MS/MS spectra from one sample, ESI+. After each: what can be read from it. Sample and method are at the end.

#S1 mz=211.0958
strong (>30%): 149.060 [C9H9O2+ from *CCOC(=O)c1ccccc1] 105.034 [C7H5O+ benzoyl]
medium (5-30%): 130.088 170.914 188.917 187.011 153.895 186.980 146.995 149.023 [C8H5O3+ (C3H10O lost)] 193.936 195.116 150.065 143.996
-> [M+H]+ of C11H14O4, probably 2-(2-Hydroxyethoxy)ethyl benzoate, O=C(OCCOCCO)c1ccccc1. Class: Benzene and substituted derivatives. A better scan would help confirm this. Retention time: 11.4 min.
Structure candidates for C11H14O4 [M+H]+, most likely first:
  0.72 2-(2-Hydroxyethoxy)ethyl benzoate, O=C(OCCOCCO)c1ccccc1
  0.28 something else

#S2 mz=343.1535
strong (>30%): 163.076 [C10H11O2+ (C10H12O3 lost)] 105.033 [C7H5O+]
medium (5-30%): 164.080 319.993 163.036 335.886 338.353 104.999 306.894 296.920 223.933 121.964 272.841 341.264
-> [M+H]+ of C20H22O5; probably Di(propylene glycol) dibenzoate, CC(COCC(C)OC(=O)c1ccccc1)OC(=O)c1ccccc1 or a near isomer. Class: Benzene and substituted derivatives. Retention time: 11.4 min.
Structure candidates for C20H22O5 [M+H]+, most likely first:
  0.43 Di(propylene glycol) dibenzoate, CC(COCC(C)OC(=O)c1ccccc1)OC(=O)c1ccccc1
  0.07 2-(2-benzoyloxypropoxy)propyl benzoate, CC(COC(=O)c1ccccc1)OCC(C)OC(=O)c1ccccc1
  0.05 3-(3-benzoyloxypropoxy)propyl benzoate, O=C(OCCCOCCCOC(=O)c1ccccc1)c1ccccc1
  0.45 something else

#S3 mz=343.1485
strong (>30%): 163.075 [C10H11O2+ (C9H12N2S lost)] 105.032
medium (5-30%): 164.076 265.898 154.941 252.868
weak (<5%): 242.931 318.897 149.057 192.869 165.076 238.832 319.893 238.897
-> Tentative composition C19H23N2O2S+. A better scan would help confirm this. Retention time: 11.5 min.

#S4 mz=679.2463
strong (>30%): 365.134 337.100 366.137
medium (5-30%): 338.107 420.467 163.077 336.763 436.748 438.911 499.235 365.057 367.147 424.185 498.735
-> Tentative composition C35H35N8O5S+. A better scan would help confirm this. Retention time: 11.7 min.
Structure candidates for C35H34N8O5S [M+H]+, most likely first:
  0.19 [C-]#[N+]C(=Cc1cc2c(s1)-c1ccc(N(C)CCOC(=O)NCc3ccc(COc4nc(N)nc5nc[nH]c45)cc3)cc1C2(C)C)C(=O)OC
  0.09 COC(=O)C(C#N)=Cc1cc2c(s1)-c1ccc(N(C)CCOC(=O)NCc3ccc(COc4nc(N)nc5nc[nH]c45)cc3)cc1C2(C)C
  0.72 something else

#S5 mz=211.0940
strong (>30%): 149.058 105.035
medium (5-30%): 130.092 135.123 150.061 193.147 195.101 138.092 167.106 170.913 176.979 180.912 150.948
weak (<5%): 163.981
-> Tentative composition C9H16NaO4+. A better scan would help confirm this. Retention time: 11.9 min.

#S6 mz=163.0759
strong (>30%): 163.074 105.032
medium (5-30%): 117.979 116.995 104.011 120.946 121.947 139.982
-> The ion is C10H11O2+. A better scan would help confirm this. Retention time: 12.0 min.

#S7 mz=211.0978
strong (>30%): 149.060 [C9H9O2+ (C2H6O2 lost)] 105.036
medium (5-30%): 95.049 [C6H7O+ (C5H8O3 lost)] 131.982 176.979 204.960 197.014 195.127 106.038 156.995 162.007 185.966 186.925 198.090
-> Tentatively 2-(2-Hydroxyethoxy)ethyl benzoate, O=C(OCCOCCO)c1ccccc1 (C11H14O4, [M+H]+). A better scan would help confirm this. Retention time: 12.0 min.
Structure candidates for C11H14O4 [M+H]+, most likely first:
  0.55 2-(2-Hydroxyethoxy)ethyl benzoate, O=C(OCCOCCO)c1ccccc1
  0.45 something else

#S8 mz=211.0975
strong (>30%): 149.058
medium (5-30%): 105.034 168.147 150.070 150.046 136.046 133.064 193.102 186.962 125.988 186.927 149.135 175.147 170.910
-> The ion is C11H15O4+. A better scan would help confirm this. Much of the strong signal is not assigned to this ion. Retention time: 12.0 min.

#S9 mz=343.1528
strong (>30%): 163.075 [C10H11O2+ (C10H12O3 lost)]
medium (5-30%): 105.034 164.080
weak (<5%): 199.135 328.875 176.980 244.885 171.024 162.963 165.980 91.055 312.011 306.848 307.912
-> [M+H]+ of C20H22O5; probably Di(propylene glycol) dibenzoate, CC(COCC(C)OC(=O)c1ccccc1)OC(=O)c1ccccc1 or a near isomer. Class: Benzene and substituted derivatives. A better scan would help confirm this. Retention time: 12.1 min.
Structure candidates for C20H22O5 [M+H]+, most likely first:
  0.35 Di(propylene glycol) dibenzoate, CC(COCC(C)OC(=O)c1ccccc1)OC(=O)c1ccccc1
  0.08 2-(2-benzoyloxypropoxy)propyl benzoate, CC(COC(=O)c1ccccc1)OCC(C)OC(=O)c1ccccc1
  0.07 3-(3-benzoyloxypropoxy)propyl benzoate, O=C(OCCCOCCCOC(=O)c1ccccc1)c1ccccc1
  0.06 2-(1-benzoyloxypropan-2-yloxy)propyl benzoate, CC(COC(=O)c1ccccc1)OC(C)COC(=O)c1ccccc1
  0.44 something else

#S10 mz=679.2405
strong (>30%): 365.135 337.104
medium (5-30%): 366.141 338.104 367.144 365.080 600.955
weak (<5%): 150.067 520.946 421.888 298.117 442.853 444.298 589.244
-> Likely formula C35H34N8O5S ([M+H]+, ion C35H35N8O5S+). A better scan would help confirm this. Retention time: 12.4 min.
Structure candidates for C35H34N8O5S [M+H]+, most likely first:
  0.21 [C-]#[N+]C(=Cc1cc2c(s1)-c1ccc(N(C)CCOC(=O)NCc3ccc(COc4nc(N)nc5nc[nH]c45)cc3)cc1C2(C)C)C(=O)OC
  0.09 COC(=O)C(C#N)=Cc1cc2c(s1)-c1ccc(N(C)CCOC(=O)NCc3ccc(COc4nc(N)nc5nc[nH]c45)cc3)cc1C2(C)C
  0.70 something else

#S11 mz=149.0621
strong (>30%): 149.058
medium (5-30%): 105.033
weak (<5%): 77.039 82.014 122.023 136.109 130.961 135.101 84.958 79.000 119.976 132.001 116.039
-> No confident formula. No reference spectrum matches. Retention time: 12.4 min.

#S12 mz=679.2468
strong (>30%): 365.134 337.106
medium (5-30%): 338.103 366.143 [C20H20N3O4+] 149.059 [C9H9O2+] 493.899 575.213 292.988 367.147
weak (<5%): 619.458 624.218 514.474 563.040 596.463
-> Tentative composition C35H35N8O5S+. A better scan would help confirm this. Retention time: 12.5 min.
Structure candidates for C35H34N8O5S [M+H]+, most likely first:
  0.19 [C-]#[N+]C(=Cc1cc2c(s1)-c1ccc(N(C)CCOC(=O)NCc3ccc(COc4nc(N)nc5nc[nH]c45)cc3)cc1C2(C)C)C(=O)OC
  0.08 COC(=O)C(C#N)=Cc1cc2c(s1)-c1ccc(N(C)CCOC(=O)NCc3ccc(COc4nc(N)nc5nc[nH]c45)cc3)cc1C2(C)C
  0.73 something else

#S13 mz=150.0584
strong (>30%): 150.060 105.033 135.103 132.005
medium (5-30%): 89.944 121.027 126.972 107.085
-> Tentative composition C5H12NO2S+. Retention time: 12.5 min.

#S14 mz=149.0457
strong (>30%): 105.033 [C5H3N3+•]
medium (5-30%): 121.115 142.960 104.902 128.985 131.048 88.952
-> Likely formula C6H4N4O ([M+H]+, ion C6H5N4O+). A better scan would help confirm this. Retention time: 12.6 min.

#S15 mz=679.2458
strong (>30%): 365.136 337.105
medium (5-30%): 366.140 338.109 410.850 149.063 [C6H13O2S+] 520.215 566.039 633.929
weak (<5%): 346.896 536.418 220.123 [C7H18N5OS+] 620.192 377.042
-> Tentative composition C35H35N8O5S+. A better scan would help confirm this. Retention time: 12.7 min.
Structure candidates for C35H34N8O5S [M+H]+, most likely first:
  0.19 [C-]#[N+]C(=Cc1cc2c(s1)-c1ccc(N(C)CCOC(=O)NCc3ccc(COc4nc(N)nc5nc[nH]c45)cc3)cc1C2(C)C)C(=O)OC
  0.07 COC(=O)C(C#N)=Cc1cc2c(s1)-c1ccc(N(C)CCOC(=O)NCc3ccc(COc4nc(N)nc5nc[nH]c45)cc3)cc1C2(C)C
  0.74 something else

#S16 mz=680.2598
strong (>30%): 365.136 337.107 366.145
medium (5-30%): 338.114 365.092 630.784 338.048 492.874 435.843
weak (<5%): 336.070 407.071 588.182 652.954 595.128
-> Tentative formulas, best first: C38H38N3O9+ (62% of fragment height). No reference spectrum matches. Retention time: 12.7 min.

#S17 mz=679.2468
strong (>30%): 365.139 337.103
medium (5-30%): 366.142 338.107 [C17H16N5OS+] 602.152 463.210
weak (<5%): 620.353 402.856 587.943 214.145 616.416 367.146 370.912 406.974
-> Likely formula C35H34N8O5S ([M+H]+, ion C35H35N8O5S+). A better scan would help confirm this. Retention time: 12.8 min.
Structure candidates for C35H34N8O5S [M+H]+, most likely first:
  0.24 [C-]#[N+]C(=Cc1cc2c(s1)-c1ccc(N(C)CCOC(=O)NCc3ccc(COc4nc(N)nc5nc[nH]c45)cc3)cc1C2(C)C)C(=O)OC
  0.12 COC(=O)C(C#N)=Cc1cc2c(s1)-c1ccc(N(C)CCOC(=O)NCc3ccc(COc4nc(N)nc5nc[nH]c45)cc3)cc1C2(C)C
  0.64 something else

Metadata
Organism: Homo sapiens
Mass spectrometer: maXis
Sample metadata: material: feces
Title: Danone fermentation study
Tags: fecal, fermentation, fermented foods
MassIVE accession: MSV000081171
